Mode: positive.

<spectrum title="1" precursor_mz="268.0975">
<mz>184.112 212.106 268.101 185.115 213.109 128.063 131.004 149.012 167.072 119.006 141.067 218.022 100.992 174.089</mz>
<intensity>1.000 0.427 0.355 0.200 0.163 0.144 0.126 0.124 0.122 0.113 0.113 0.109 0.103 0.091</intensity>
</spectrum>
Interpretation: Ion formula probably C16H14NO3+. Another ion of the same compound would help confirm this. Confidence 0.76. RT 5.5 min.
Assigned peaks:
- 184.112 = C13H14N+ loss of C3O3
- 212.106 = C14H14NO+ loss of C2O2

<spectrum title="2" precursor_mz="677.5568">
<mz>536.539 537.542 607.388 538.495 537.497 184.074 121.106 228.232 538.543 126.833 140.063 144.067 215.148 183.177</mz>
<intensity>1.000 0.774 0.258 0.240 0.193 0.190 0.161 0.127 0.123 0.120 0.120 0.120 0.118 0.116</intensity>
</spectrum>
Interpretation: Losses from the precursor: C2H8NO4P to 536.539. No formula scored well. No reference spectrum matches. RT 8.6 min.

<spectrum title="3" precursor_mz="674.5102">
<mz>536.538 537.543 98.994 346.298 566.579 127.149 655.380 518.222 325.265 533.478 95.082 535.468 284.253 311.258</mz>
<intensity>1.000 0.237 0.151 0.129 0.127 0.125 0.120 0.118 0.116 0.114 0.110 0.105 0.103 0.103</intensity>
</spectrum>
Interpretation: Formula candidates: C37H73NO7P+ (69% of fragment height). Top candidate: [M+H]+ of C37H72NO7P. Under C37H73NO7P+: peaks explained: 536.538 C35H70NO2+, 346.298 C19H40NO4+, 311.258 C19H35O3+, 127.149 C9H19+. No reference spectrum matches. RT 8.7 min.

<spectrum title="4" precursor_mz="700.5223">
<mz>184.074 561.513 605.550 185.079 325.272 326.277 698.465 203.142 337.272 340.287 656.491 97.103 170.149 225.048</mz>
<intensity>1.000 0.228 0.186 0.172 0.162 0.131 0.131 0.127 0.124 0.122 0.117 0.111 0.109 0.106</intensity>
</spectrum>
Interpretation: No formula scored well. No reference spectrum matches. RT 9.7 min.

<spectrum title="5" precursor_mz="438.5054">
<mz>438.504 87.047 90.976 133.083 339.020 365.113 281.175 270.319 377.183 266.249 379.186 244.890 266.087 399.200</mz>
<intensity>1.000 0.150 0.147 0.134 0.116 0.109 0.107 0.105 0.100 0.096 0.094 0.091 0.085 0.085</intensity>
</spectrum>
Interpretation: Ion formula probably C30H64N+. This scan alone may not settle the call. RT 11.6 min.

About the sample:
Study organism: Homo sapiens
Instrument: maXis
Preparation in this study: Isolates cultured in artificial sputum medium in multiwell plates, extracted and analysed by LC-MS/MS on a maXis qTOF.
Title: CF Strains ASM Media
MassIVE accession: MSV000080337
